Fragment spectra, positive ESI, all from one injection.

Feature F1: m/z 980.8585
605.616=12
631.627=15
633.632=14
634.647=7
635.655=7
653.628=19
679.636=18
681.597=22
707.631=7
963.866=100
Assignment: Best ion formula, uncertain: C63H114NO6+. This scan alone may not settle the call. Elutes at 71.8 min.

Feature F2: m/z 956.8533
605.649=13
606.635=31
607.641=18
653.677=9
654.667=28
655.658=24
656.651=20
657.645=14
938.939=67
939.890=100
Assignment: Best ion formula, uncertain: C61H112NO6+. The selected precursor is its M+2 isotope peak. Elutes at 71.8 min.

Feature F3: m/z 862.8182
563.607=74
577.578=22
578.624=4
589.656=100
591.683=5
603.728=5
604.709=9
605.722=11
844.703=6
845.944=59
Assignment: Best ion formula, uncertain: C55H108NO5+. This scan alone may not settle the call. Elutes at 72.3 min.

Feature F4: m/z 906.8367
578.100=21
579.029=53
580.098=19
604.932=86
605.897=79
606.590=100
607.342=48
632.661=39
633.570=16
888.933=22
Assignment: Composition C57H110NO6+; not identified further. The selected precursor is its M+2 isotope peak. Elutes at 71.9 min.

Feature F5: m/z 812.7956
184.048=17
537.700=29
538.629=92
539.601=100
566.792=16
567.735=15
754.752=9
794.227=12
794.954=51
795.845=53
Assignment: Best ion formula, uncertain: C51H104NO5+. The selected precursor is its M+2 isotope peak. Elutes at 72.5 min.

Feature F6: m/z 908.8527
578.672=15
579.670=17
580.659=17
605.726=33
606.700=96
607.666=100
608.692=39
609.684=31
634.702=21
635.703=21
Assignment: Best ion formula, uncertain: C57H112NO6+. The selected precursor is its M+2 isotope peak. Elutes at 72.5 min.

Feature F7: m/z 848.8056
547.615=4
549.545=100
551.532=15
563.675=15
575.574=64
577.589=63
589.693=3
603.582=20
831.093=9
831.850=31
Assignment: Best ion formula, uncertain: C54H106NO5+. This scan alone may not settle the call. (p = 0.73). Elutes at 72.2 min.
Peaks:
- 577.589: C39H77O2+
- 575.574: C39H75O2+
- 547.615: C39H79+

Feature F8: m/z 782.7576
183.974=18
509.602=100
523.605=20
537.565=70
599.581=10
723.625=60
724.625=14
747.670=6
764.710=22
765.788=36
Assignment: Best ion formula, uncertain: C49H100NO5+. This scan alone may not settle the call. Elutes at 71.7 min.

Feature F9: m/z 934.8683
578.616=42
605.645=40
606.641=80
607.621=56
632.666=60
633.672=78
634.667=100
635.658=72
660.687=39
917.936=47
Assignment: Best ion formula, uncertain: C59H114NO6+. The selected precursor is its M+2 isotope peak. Elutes at 72.5 min.

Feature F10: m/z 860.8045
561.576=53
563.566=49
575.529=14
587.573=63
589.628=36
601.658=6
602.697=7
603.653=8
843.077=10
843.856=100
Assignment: Best ion formula, uncertain: C55H106NO5+. Elutes at 71.8 min.

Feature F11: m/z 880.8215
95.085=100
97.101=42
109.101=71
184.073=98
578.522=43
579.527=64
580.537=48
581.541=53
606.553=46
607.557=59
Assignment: Fragments with one fitting formula: 109.101 C8H13+, 97.101 C7H13+, 95.085 C7H11+. Elutes at 71.9 min.

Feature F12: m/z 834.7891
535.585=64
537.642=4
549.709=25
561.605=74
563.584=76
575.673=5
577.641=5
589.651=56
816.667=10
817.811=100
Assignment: Best ion formula, uncertain: C53H104NO5+. This scan alone may not settle the call. Elutes at 71.7 min.

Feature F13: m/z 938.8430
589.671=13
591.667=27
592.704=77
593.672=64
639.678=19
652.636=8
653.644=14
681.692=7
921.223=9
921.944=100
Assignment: Best ion formula, uncertain: C61H110NO5+. The selected precursor is its M+2 isotope peak. Elutes at 72.1 min.

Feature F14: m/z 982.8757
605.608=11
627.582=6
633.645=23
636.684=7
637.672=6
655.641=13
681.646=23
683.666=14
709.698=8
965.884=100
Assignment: Best ion formula, uncertain: C63H116NO6+. Elutes at 72.3 min.

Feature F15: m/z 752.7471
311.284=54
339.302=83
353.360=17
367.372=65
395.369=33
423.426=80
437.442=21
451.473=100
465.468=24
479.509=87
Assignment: Best ion formula, uncertain: C48H98NO4+. Elutes at 72.6 min.

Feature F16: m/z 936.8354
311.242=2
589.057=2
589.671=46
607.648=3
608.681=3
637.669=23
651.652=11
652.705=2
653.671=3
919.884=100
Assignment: Best ion formula, uncertain: C61H110NO5+. This scan alone may not settle the call. Elutes at 71.7 min.

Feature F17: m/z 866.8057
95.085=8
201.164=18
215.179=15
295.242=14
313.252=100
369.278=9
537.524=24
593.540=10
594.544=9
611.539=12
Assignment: Best ion formula, uncertain: C54H106NO6+. Elutes at 71.7 min.

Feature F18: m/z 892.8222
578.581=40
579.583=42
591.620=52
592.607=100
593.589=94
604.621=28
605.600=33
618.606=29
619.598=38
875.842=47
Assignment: Best ion formula, uncertain: C56H108NO6+. The selected precursor is its M+2 isotope peak. Elutes at 71.7 min.

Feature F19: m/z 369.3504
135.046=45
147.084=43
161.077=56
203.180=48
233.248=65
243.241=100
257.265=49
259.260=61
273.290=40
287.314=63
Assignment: Best ion formula, uncertain: C27H45+. This scan alone may not settle the call. Some main peaks are unassigned, so the spectrum may be mixed. Elutes at 72.2 min.

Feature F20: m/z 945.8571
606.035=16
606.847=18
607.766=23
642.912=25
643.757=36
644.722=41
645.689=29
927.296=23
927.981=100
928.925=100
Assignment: Best ion formula, uncertain: C59H113N2O6+. This ion alone may not settle the call. Elutes at 71.9 min.

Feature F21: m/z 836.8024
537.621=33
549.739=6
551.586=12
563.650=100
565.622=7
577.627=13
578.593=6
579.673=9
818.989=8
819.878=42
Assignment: Best ion formula, uncertain: C53H106NO5+. Elutes at 72.3 min.
Peaks:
- 577.627: C40H81O+
- 563.650: C40H83+

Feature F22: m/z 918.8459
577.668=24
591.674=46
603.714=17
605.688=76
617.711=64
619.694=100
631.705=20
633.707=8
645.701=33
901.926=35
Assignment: Composition C58H112NO6+; not identified further. This scan alone may not settle the call. Elutes at 72.2 min.

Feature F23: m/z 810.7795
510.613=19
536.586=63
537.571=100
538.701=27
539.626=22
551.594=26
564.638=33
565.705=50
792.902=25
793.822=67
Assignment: Best ion formula, uncertain: C51H102NO5+. The selected precursor is its M+2 isotope peak. Elutes at 71.8 min.

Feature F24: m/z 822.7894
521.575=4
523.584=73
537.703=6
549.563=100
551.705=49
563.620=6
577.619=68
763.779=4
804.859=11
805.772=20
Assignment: Best ion formula, uncertain: C52H104NO5+. This scan alone may not settle the call. Elutes at 72.2 min.

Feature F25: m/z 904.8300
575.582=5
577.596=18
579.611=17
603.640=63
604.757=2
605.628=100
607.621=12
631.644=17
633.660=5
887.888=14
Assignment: Best ion formula, uncertain: C57H110NO6+. This scan alone may not settle the call. Elutes at 72.2 min.

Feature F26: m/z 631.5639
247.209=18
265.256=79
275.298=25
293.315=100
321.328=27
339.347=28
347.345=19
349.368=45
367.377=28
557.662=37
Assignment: Best ion formula, uncertain: C41H75O4+. This scan alone may not settle the call. Elutes at 72.0 min.

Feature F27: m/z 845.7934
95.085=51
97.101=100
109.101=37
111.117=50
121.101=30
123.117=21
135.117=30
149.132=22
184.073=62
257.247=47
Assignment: Fragments with one fitting formula: 149.132 C11H17+, 135.117 C10H15+, 123.117 C9H15+, 121.101 C9H13+, 111.117 C8H15+, 109.101 C8H13+, 97.101 C7H13+, 95.085 C7H11+. Elutes at 72.4 min.

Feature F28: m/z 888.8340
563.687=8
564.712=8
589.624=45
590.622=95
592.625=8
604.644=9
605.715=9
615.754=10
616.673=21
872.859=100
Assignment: Best ion formula, uncertain: C57H110NO5+. This scan alone may not settle the call. Elutes at 72.5 min.

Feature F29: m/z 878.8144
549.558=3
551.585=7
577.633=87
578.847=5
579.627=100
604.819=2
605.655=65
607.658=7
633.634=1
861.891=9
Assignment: Best ion formula, uncertain: C55H108NO6+. This scan alone may not settle the call. Elutes at 72.2 min.

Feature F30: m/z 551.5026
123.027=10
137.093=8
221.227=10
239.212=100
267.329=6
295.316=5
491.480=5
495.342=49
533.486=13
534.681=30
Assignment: Best ion formula, uncertain: C35H67O4+. Elutes at 72.3 min.

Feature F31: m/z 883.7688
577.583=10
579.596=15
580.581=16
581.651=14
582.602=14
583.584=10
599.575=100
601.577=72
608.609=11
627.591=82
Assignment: C55H104NaO6+; most likely C55H104O6 as [M+Na]+. No structure assigned. Class: Glycerolipids. This scan alone may not settle the call. (p = 0.92). Elutes at 72.0 min.
Peaks:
- 627.591: C39H79O5+
- 601.577: C37H77O5+

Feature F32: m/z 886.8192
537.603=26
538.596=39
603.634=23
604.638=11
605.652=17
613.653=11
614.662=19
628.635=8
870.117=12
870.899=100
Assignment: Best ion formula, uncertain: C57H108NO5+. This scan alone may not settle the call. Elutes at 72.2 min.

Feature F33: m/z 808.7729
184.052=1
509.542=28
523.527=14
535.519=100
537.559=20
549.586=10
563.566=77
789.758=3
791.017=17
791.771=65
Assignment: Best ion formula, uncertain: C51H102NO5+. Elutes at 71.7 min.

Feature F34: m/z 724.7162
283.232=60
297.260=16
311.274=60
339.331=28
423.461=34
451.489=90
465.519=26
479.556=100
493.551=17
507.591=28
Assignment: Best ion formula, uncertain: C46H94NO4+. Elutes at 71.9 min.

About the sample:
Organism or sample type: Homo sapiens
MS platform: LTQ Orbitrap Velos
Treatment: MERS-CoV expressing RFP infection
Method: lipidomics, positive mode
Material: Calu-3 2B4 cells
Time: 3 hours
Title: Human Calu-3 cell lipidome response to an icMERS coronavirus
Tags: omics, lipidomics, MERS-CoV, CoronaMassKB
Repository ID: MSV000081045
